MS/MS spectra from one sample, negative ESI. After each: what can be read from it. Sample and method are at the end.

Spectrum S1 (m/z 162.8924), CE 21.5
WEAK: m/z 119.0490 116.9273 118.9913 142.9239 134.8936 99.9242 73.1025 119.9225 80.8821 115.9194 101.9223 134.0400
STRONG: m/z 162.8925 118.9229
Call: Reads as inorganic or metal-containing ion. (p = 0.80) The spectrum may be mixed. Retention time: 4.8 min.

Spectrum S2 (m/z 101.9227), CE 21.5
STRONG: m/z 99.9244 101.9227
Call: Reads as inorganic or metal-containing ion. This scan alone may not settle the call. (p = 0.78) The spectrum may be mixed. Retention time: 4.8 min.

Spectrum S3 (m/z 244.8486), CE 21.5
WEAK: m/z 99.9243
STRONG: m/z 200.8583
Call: Reads as inorganic or metal-containing ion. This scan alone may not settle the call. (p = 0.78). Retention time: 4.7 min.

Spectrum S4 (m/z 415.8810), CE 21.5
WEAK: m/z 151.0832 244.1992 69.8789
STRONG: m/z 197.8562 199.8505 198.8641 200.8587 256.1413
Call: Reads as inorganic or metal-containing ion. (p = 0.80). Retention time: 4.8 min.

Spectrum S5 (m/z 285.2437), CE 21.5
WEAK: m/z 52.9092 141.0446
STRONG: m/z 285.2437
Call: Best ion formula, uncertain: C17H33O3-. This scan alone may not settle the call. Retention time: 4.8 min.

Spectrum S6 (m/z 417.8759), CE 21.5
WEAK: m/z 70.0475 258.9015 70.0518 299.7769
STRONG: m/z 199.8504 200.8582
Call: Reads as inorganic or metal-containing ion. (p = 0.80). Retention time: 4.8 min.

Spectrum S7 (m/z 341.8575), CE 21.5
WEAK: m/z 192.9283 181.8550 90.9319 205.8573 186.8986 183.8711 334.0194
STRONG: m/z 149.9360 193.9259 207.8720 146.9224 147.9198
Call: Reads as inorganic or metal-containing ion. (p = 0.80). Retention time: 4.6 min.

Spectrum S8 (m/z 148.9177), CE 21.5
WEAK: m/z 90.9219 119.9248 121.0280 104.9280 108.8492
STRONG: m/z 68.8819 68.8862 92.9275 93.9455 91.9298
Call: Reads as inorganic or metal-containing ion. (p = 0.80). Retention time: 4.7 min.

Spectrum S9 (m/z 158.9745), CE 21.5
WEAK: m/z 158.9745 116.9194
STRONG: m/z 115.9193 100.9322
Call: Reads as inorganic or metal-containing ion. (p = 0.80). Retention time: 4.6 min.

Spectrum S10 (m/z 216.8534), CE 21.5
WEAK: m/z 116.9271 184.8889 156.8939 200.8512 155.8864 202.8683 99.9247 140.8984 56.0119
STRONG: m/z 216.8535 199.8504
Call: Reads as inorganic or metal-containing ion. (p = 0.80). Retention time: 4.7 min.

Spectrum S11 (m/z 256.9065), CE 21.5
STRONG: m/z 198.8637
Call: Reads as inorganic or metal-containing ion. This scan alone may not settle the call. (p = 0.78). Retention time: 4.7 min.

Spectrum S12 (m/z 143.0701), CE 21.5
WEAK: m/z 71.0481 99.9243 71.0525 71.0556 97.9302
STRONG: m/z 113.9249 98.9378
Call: Reads as inorganic or metal-containing ion. (p = 0.80) The spectrum may be mixed. Retention time: 4.8 min.

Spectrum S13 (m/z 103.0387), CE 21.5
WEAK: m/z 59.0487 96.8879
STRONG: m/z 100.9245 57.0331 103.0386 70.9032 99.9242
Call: Precursor loses CH2O2 to 57.0331. No confident formula. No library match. The spectrum may be mixed. Retention time: 4.9 min.

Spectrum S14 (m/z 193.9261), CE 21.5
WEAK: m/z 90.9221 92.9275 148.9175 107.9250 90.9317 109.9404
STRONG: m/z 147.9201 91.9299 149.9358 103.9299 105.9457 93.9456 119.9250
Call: Reads as inorganic or metal-containing ion. (p = 0.80). Retention time: 4.8 min.

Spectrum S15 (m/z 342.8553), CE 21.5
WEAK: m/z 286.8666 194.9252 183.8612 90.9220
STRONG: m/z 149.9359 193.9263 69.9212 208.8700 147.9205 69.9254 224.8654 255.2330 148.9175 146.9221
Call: Reads as inorganic or metal-containing ion. (p = 0.80). Retention time: 4.6 min.

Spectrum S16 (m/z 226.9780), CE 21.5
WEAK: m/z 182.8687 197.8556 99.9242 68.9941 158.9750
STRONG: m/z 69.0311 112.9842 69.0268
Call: Reads as inorganic or metal-containing ion. This scan alone may not settle the call. (p = 0.78). Retention time: 4.7 min.

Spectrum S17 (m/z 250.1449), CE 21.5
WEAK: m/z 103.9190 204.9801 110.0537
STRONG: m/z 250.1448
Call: Reads as inorganic or metal-containing ion. This scan alone may not settle the call. (p = 0.78). Retention time: 4.8 min.

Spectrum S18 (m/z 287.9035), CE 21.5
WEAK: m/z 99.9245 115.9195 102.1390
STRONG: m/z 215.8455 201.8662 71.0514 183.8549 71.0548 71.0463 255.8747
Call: Reads as inorganic or metal-containing ion. (p = 0.80). Retention time: 4.9 min.

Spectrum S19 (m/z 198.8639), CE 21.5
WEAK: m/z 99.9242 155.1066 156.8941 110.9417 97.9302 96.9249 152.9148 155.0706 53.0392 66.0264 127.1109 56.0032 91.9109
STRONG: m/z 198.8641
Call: Reads as inorganic or metal-containing ion. (p = 0.80). Retention time: 4.8 min.

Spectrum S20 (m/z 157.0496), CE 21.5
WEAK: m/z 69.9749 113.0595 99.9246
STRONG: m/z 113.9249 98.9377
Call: Reads as inorganic or metal-containing ion. (p = 0.80) The spectrum may be mixed. Retention time: 4.7 min.

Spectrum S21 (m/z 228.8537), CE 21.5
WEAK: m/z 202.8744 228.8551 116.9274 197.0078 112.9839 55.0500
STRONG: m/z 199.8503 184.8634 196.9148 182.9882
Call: Reads as inorganic or metal-containing ion. (p = 0.80) The spectrum may be mixed. Retention time: 4.7 min.

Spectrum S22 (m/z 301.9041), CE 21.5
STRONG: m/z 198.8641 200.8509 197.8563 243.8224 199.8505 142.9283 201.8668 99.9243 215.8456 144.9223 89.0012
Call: Reads as inorganic or metal-containing ion. (p = 0.80). Retention time: 4.7 min.

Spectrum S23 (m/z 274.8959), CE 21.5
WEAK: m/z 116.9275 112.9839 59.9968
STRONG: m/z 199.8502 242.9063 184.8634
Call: Reads as inorganic or metal-containing ion. (p = 0.80). Retention time: 4.6 min.

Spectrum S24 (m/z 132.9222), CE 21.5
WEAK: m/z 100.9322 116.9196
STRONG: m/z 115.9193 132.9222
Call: Reads as inorganic or metal-containing ion. This scan alone may not settle the call. (p = 0.78). Retention time: 4.6 min.

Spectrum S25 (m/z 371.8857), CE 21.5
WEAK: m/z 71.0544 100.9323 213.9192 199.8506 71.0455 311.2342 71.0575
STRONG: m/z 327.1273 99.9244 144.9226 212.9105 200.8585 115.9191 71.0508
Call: Reads as inorganic or metal-containing ion. (p = 0.80) The spectrum may be mixed. Retention time: 4.7 min.

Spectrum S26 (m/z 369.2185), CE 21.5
STRONG: m/z 295.1823 [C19H23N2O- loss of C3H6O2] 233.1656 [C14H21N2O-] 128.1258 211.0917 110.0139
Call: Best ion formula, uncertain: C22H29N2O3-. This scan alone may not settle the call. (p = 0.80). Retention time: 4.7 min.

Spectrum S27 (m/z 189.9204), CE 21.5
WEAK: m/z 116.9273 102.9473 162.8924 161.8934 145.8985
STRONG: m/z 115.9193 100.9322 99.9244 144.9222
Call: Reads as inorganic or metal-containing ion. (p = 0.80). Retention time: 4.8 min.

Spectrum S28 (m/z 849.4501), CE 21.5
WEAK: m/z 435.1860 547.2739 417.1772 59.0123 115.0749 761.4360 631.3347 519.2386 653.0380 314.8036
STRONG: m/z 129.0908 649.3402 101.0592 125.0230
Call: Best ion formula, uncertain: C41H69O18-. Retention time: 4.8 min.

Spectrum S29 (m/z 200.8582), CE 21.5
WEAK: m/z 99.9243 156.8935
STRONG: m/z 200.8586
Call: Reads as inorganic or metal-containing ion. This scan alone may not settle the call. (p = 0.78). Retention time: 4.8 min.

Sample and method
Sample origin: Solanum lycopersicum
Acquired on: Thermo Q Exactive Plus Orbitrap
Study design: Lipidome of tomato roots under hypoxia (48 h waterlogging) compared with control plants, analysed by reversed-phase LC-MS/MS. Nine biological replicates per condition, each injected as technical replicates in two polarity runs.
Sample: method: C30 reversed phase, negative mode; strain: Moneymaker; treatment: control (no waterlogging); material: roots; extract: isopropanol/chloroform/methanol lipid extraction
Dataset: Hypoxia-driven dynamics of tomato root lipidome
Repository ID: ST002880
